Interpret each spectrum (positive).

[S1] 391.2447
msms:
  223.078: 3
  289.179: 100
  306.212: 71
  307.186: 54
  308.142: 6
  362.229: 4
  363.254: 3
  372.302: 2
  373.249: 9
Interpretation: Tentative composition C21H36NaO5+. Retention time: 8.5 min.

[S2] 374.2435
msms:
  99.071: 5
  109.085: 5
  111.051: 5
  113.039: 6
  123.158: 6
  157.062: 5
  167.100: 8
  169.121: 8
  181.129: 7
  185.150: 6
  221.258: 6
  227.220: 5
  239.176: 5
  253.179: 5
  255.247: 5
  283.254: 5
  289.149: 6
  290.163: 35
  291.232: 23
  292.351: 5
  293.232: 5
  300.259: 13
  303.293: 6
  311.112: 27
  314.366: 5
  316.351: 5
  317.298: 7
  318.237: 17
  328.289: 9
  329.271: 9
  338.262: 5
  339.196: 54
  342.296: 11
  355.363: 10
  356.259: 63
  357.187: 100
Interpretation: Tentative composition C21H32N3O3+. This ion alone may not settle the call. Retention time: 5.6 min.

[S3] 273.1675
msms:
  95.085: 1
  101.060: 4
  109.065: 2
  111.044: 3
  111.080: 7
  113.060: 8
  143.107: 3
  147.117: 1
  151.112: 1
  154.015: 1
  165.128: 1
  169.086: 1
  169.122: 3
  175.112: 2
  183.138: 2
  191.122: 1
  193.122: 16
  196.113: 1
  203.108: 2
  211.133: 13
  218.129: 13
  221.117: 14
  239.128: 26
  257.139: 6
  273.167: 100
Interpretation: Small ions: 109.065 C7H9O+. Retention time: 5.0 min.

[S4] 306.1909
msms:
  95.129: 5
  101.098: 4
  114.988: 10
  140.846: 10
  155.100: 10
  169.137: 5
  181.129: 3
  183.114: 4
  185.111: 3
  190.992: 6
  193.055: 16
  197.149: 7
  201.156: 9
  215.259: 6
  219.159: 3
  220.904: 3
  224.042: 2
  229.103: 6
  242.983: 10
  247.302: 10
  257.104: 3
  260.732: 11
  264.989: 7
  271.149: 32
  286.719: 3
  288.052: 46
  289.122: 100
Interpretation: Tentative composition C14H28NO6+. This ion alone may not settle the call. Some main peaks are unassigned, so the spectrum may be mixed. Retention time: 1.2 min.

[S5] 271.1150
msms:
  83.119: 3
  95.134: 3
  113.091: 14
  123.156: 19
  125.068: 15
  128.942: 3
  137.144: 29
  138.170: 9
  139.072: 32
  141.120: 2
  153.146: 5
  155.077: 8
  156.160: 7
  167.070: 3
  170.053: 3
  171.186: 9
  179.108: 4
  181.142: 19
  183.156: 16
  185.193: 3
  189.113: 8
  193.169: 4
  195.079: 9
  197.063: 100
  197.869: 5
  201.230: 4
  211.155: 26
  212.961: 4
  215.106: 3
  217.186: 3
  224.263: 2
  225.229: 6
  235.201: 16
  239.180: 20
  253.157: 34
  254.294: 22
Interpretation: Precursor loses C5H8O4 to 139.072. Retention time: 4.0 min.

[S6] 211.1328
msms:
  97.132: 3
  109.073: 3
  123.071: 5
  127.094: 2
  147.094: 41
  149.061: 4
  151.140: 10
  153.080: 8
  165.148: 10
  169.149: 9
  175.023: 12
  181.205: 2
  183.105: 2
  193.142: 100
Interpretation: Tentative composition C12H19O3+. This scan alone may not settle the call. Some main peaks are unassigned, so the spectrum may be mixed. Retention time: 4.5 min.

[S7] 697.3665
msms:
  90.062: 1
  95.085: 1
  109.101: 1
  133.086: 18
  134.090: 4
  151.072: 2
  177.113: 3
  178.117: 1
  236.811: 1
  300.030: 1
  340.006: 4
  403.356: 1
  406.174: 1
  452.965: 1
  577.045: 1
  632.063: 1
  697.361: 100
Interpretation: Small ions: 133.086 C6H13O3+, 109.101 C8H13+, 95.085 C7H11+. Often a marker: 133.086 (polyethylene glycol unit); isomers are possible. Formula candidates: C36H54N2NaO10+, score 0.10. Retention time: 4.3 min.

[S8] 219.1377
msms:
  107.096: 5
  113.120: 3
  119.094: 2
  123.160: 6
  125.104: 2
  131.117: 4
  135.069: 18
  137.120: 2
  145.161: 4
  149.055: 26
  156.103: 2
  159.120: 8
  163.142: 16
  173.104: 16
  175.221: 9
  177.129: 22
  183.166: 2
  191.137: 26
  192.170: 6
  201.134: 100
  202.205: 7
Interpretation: The ion is C14H19O2+. This scan alone may not settle the call. Some main peaks are unassigned, so the spectrum may be mixed. Retention time: 3.8 min.

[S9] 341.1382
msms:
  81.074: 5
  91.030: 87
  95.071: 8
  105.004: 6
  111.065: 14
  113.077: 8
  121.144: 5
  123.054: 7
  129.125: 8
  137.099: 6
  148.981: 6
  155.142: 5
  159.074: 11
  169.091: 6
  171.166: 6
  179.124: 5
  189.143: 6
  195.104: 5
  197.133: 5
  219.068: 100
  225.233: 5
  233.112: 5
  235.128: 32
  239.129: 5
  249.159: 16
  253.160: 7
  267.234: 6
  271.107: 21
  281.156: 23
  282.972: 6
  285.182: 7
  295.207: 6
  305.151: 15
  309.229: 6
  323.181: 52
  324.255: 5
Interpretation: Tentative composition C20H21O5+. Some main peaks are unassigned, so the spectrum may be mixed. Retention time: 6.4 min.

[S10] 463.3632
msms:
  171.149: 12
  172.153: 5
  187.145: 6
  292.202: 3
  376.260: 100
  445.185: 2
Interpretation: Small ions: 171.149 C9H19N2O+. Formula candidates: C26H47N4O3+, score 0.31. Retention time: 4.5 min.

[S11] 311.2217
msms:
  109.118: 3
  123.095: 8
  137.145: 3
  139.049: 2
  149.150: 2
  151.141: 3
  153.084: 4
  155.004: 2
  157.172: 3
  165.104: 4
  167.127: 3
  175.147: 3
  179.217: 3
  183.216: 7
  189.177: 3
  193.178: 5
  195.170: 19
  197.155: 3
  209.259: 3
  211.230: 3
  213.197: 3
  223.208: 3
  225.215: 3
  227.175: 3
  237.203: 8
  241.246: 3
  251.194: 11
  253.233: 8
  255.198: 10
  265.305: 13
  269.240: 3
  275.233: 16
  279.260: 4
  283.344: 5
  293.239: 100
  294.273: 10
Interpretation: The ion is C18H31O4+. This scan alone may not settle the call. Some main peaks are unassigned, so the spectrum may be mixed. Retention time: 7.1 min.

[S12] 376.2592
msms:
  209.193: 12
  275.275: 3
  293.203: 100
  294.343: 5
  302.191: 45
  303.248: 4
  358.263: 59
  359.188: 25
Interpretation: Tentative composition C21H34N3O3+. Retention time: 5.7 min.

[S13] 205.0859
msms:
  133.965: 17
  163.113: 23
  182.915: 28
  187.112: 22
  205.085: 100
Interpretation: Tentative composition C12H13O3+. Retention time: 2.2 min.

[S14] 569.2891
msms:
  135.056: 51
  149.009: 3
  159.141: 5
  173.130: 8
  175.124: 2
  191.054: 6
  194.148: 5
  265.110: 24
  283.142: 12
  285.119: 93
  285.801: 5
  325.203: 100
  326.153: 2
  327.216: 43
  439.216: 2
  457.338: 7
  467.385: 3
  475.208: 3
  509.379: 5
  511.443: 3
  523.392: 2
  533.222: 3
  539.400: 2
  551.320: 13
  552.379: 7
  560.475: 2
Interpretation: Tentative composition C36H41O6+. This scan alone may not settle the call. Some main peaks are unassigned, so the spectrum may be mixed. Retention time: 7.2 min.

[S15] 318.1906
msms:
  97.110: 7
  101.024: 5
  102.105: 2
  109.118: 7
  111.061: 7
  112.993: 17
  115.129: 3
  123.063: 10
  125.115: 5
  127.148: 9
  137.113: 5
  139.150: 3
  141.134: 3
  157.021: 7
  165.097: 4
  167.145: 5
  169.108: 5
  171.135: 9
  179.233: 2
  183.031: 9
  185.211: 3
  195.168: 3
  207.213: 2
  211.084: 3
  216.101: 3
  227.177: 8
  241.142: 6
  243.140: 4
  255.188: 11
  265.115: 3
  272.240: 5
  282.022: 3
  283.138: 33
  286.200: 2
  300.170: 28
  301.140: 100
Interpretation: The ion is C15H28NO6+. This scan alone may not settle the call. Some main peaks are unassigned, so the spectrum may be mixed. Retention time: 5.2 min.

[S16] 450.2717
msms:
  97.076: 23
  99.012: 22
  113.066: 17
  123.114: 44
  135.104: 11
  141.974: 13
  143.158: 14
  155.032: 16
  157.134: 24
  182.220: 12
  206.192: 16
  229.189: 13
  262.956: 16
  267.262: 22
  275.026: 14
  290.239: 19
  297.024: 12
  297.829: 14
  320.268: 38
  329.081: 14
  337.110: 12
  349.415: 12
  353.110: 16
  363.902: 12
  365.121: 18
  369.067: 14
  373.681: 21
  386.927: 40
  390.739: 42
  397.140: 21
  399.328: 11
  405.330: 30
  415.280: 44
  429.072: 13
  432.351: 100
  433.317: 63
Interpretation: Small ions: 157.134 C8H17N2O+, 97.076 C5H9N2+. Retention time: 1.1 min.

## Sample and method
Species: Homo sapiens
MS platform: LTQ Orbitrap Velos
Run details: treatment: mock infection; material: primary human microvascular endothelial cells; method: lipidomics, positive mode, HSS T3 column, LTQ Orbitrap Velos; time: 24 h; extract: MPLEx chloroform phase (lipids)
Project: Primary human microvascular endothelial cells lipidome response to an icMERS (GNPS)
Keywords: omics, lipidomics, MERS-CoV
Repository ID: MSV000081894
